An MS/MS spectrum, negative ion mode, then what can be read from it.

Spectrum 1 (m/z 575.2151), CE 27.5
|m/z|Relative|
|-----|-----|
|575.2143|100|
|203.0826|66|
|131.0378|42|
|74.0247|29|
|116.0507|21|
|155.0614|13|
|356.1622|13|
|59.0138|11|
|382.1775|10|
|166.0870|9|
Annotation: Fragments with one fitting formula: 116.0507 C8H6N-, 74.0247 C2H4NO2-, 59.0138 C2H3O2-. Commonly read as 74.0247 (glycinate), though other structures fit. Formula candidates: C30H31N4O8- (score 0.12, explains 92%).

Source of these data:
Source given for the study: Astragalus membranaceus
MS platform: Q Exactive
Data set: Reference metabolome of Astragalus membranaceus, several tissues, redundant spectra removed
